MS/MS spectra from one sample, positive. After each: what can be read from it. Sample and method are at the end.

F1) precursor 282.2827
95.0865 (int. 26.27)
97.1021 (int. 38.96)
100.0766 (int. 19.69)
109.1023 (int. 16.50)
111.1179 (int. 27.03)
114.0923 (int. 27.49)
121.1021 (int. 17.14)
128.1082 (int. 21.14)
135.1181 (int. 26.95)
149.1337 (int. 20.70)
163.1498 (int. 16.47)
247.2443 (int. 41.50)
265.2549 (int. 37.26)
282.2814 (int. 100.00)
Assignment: A weak lead: FA 18:1 amide, C18H35NO, [M+H]+. tR 0.3 min.
Peak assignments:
  95.0865 = C7H11+
  97.1021 = C7H13+
  100.0766 = C5H10NO+
  109.1023 = C8H13+
  111.1179 = C8H15+
  114.0923 = C6H12NO+
  121.1021 = C9H13+
  128.1082 = C7H14NO+
  135.1181 = C10H15+
  149.1337 = C11H17+
  247.2443 = C18H31+
  265.2549 = C18H33O+
  282.2814 = C18H36NO+ precursor

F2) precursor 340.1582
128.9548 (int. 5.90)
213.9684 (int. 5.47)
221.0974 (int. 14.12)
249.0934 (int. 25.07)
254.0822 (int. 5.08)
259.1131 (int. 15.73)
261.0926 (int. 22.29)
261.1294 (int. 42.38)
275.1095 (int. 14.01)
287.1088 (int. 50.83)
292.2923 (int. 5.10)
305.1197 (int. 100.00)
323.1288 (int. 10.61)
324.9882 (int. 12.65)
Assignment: Best ion formula, uncertain: C20H22NO4+. tR 0.6 min.
Peak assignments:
  221.0974 = C16H13O+
  249.0934 = C17H13O2+
  261.0926 = C18H13O2+
  261.1294 = C19H17O+
  275.1095 = C19H15O2+
  287.1088 = C20H15O2+
  305.1197 = C20H17O3+

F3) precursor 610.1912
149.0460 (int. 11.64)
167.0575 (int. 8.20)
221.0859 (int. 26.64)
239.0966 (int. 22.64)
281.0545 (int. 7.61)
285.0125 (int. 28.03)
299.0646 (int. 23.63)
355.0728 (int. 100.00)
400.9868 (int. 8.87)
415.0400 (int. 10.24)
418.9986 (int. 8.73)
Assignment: Reads as siloxane background ion. tR 0.9 min.

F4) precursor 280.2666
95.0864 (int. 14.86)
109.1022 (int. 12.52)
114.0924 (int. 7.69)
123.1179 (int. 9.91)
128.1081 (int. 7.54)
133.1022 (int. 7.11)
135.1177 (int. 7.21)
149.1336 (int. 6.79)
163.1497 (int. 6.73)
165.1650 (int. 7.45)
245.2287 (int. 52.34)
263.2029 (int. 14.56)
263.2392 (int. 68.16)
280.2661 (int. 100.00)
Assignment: Probably FA 18:2 amide, C18H33NO, as [M+H]+. tR 1.1 min.
Peak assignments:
  95.0864 = C7H11+
  109.1022 = C8H13+
  114.0924 = C6H12NO+
  123.1179 = C9H15+
  128.1081 = C7H14NO+
  133.1022 = C10H13+
  135.1177 = C10H15+
  149.1336 = C11H17+
  163.1497 = C12H19+
  165.1650 = C12H21+
  245.2287 = C18H29+
  263.2392 = C18H31O+
  280.2661 = C18H34NO+ precursor

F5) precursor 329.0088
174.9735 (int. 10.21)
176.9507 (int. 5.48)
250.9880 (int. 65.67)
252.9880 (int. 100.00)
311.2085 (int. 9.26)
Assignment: Reads as inorganic or metal-containing ion. This scan alone may not settle the call. tR 1.3 min.

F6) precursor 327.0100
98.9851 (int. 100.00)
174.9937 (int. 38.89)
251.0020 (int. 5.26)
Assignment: Best ion formula, uncertain: C9H19Cl3O4P+. Likely class: Organic phosphoric acids and derivatives. tR 1.3 min.
Possible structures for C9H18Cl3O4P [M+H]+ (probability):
  Tris(1-chloro-2-propyl)phosphate, CC(CCl)OP(=O)(OC(C)CCl)OC(C)CCl (30%)
  Tris(2-chloropropyl) phosphate, CC(Cl)COP(=O)(OCC(C)Cl)OCC(C)Cl (4%)
  something else (66%)

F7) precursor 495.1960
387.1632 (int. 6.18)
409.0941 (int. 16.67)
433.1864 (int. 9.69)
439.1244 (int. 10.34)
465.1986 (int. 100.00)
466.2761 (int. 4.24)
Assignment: Tentative formulas, best first: C30H27N2O5+, score 0.18. tR 1.3 min.

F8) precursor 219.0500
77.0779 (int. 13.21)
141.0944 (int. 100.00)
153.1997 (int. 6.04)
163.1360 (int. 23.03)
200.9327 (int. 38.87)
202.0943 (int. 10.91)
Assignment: Best ion formula, uncertain: C12H11O2S+. This scan alone may not settle the call. Much of the strong signal is not assigned to this ion. tR 1.5 min.

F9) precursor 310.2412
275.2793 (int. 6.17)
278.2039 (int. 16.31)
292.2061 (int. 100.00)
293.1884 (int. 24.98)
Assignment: Best ion formula, uncertain: C18H32NO3+. Another ion of the same compound would help confirm this. tR 1.7 min.
Peak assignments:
  292.2061 = C18H28O3+•

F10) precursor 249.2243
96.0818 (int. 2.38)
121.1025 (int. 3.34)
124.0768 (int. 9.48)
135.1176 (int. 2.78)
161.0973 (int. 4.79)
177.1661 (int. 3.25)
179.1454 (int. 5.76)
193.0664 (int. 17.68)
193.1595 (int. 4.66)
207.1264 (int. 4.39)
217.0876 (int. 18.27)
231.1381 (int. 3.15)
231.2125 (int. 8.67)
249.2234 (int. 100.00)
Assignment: Best ion formula, uncertain: C17H29O+. This scan alone may not settle the call. tR 1.9 min.

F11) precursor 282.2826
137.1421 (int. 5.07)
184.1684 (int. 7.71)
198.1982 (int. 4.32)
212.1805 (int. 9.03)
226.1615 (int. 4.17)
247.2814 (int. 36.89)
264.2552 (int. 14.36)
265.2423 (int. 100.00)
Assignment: Ion formula C18H36NO+; adduct and structure open. This scan alone may not settle the call. tR 2.0 min.

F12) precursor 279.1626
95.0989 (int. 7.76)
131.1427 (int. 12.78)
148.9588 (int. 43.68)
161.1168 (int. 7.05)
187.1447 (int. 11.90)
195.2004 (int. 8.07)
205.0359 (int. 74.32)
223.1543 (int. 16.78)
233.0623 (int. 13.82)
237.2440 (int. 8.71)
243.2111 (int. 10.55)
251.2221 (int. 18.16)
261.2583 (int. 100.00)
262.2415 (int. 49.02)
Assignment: Best ion formula, uncertain: C16H23O4+. This scan alone may not settle the call. Much of the strong signal is not assigned to this ion. tR 2.2 min.

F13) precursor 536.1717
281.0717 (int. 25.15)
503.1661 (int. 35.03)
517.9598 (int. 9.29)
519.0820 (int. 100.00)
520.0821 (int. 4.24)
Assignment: Reads as siloxane background ion. This scan alone may not settle the call. tR 2.3 min.

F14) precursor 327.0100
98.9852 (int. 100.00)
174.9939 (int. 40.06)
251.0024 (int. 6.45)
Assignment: Best ion formula, uncertain: C9H19Cl3O4P+. tR 2.4 min.

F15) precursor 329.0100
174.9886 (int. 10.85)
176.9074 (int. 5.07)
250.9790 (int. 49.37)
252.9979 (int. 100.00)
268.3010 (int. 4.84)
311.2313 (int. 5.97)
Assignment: Reads as inorganic or metal-containing ion. This scan alone may not settle the call. tR 2.4 min.

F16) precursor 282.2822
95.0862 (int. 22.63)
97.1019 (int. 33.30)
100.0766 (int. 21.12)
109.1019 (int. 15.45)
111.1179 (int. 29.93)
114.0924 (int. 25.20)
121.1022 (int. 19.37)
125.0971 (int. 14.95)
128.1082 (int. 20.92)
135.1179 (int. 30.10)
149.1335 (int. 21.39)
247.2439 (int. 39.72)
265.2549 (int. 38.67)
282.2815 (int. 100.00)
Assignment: A weak lead: FA 18:1 amide, C18H35NO, [M+H]+. tR 3.0 min.
Peak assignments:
  95.0862 = C7H11+
  97.1019 = C7H13+
  100.0766 = C5H10NO+
  109.1019 = C8H13+
  111.1179 = C8H15+
  114.0924 = C6H12NO+
  121.1022 = C9H13+
  125.0971 = C8H13O+
  128.1082 = C7H14NO+
  135.1179 = C10H15+
  149.1335 = C11H17+
  247.2439 = C18H31+
  265.2549 = C18H33O+
  282.2815 = C18H36NO+ precursor

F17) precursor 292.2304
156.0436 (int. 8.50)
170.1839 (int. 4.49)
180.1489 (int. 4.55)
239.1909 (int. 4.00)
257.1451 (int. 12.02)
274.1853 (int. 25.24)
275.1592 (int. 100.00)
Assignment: Ion formula C18H30NO2+; adduct and structure open. This scan alone may not settle the call. Much of the strong signal is not assigned to this ion. tR 3.1 min.

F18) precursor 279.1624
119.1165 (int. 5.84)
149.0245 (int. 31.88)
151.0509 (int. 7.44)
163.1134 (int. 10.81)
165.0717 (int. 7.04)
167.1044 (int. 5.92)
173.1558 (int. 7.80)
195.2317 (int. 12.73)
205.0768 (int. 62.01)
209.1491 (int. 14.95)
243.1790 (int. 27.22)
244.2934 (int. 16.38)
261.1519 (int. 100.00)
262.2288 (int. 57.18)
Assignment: Best ion formula, uncertain: C16H23O4+. This scan alone may not settle the call. Much of the strong signal is not assigned to this ion. tR 3.3 min.

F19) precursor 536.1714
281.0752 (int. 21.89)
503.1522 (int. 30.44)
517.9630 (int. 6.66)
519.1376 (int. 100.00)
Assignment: Reads as siloxane background ion. This scan alone may not settle the call. tR 3.4 min.

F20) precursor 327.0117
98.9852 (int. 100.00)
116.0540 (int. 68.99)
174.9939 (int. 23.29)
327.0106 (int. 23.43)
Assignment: Best ion formula, uncertain: C9H19Cl3O4P+. tR 3.4 min.

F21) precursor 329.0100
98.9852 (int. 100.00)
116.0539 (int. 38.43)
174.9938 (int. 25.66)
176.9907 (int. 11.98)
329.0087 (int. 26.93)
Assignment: Reads as inorganic or metal-containing ion. This scan alone may not settle the call. tR 3.4 min.

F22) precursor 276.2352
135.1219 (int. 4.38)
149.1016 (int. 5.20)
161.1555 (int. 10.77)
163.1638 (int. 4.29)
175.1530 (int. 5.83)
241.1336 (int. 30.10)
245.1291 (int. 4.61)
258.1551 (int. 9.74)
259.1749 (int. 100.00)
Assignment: Ion formula C18H30NO+; adduct and structure open. This scan alone may not settle the call. Much of the strong signal is not assigned to this ion. tR 4.0 min.

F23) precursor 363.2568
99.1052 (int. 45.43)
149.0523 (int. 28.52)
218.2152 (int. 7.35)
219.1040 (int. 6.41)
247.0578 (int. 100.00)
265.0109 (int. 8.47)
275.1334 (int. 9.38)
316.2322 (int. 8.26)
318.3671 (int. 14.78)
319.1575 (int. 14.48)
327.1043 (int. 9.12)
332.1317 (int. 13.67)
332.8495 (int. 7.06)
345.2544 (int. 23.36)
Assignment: Best ion formula, uncertain: C22H35O4+. This scan alone may not settle the call. Much of the strong signal is not assigned to this ion. tR 4.1 min.

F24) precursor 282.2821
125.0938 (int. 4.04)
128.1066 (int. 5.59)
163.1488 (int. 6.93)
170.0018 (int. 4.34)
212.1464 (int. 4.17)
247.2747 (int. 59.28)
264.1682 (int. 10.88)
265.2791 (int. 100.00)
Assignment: Best ion formula, uncertain: C18H36NO+. tR 4.1 min.

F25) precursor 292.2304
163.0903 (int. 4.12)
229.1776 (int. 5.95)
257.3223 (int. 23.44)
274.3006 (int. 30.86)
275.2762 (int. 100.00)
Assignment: Ion formula C18H30NO2+; adduct and structure open. This scan alone may not settle the call. Much of the strong signal is not assigned to this ion. tR 4.2 min.

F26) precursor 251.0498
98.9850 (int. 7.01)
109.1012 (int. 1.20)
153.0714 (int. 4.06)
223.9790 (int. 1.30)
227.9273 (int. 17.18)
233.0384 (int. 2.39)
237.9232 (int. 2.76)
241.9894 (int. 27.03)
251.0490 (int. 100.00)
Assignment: Reads as inorganic or metal-containing ion. tR 4.2 min.

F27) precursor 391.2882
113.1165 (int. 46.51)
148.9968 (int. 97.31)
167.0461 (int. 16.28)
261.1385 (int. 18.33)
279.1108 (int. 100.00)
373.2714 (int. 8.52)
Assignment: Best ion formula, uncertain: C24H39O4+. Another ion of the same compound would help confirm this. Much of the strong signal is not assigned to this ion. tR 4.3 min.

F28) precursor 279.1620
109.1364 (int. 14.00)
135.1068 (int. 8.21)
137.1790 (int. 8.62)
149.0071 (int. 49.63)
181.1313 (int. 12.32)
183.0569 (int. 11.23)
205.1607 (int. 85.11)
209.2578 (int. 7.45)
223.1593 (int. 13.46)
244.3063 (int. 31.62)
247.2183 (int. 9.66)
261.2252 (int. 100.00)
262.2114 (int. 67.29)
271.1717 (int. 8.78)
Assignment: Ion formula C16H23O4+; adduct and structure open. This scan alone may not settle the call. Much of the strong signal is not assigned to this ion. tR 4.4 min.

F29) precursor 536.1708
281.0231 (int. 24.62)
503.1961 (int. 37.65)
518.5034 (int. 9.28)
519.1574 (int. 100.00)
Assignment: Reads as siloxane background ion. This scan alone may not settle the call. tR 4.4 min.

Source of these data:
Sample origin: Mus musculus
Mass spectrometer: LTQ Orbitrap Velos
Preparation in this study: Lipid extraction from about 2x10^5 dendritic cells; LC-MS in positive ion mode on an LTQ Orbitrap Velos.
This injection: material: dendritic cells; time: 24 h; method: lipidomics, positive mode, LTQ Orbitrap Velos; treatment: mock inoculum
Project: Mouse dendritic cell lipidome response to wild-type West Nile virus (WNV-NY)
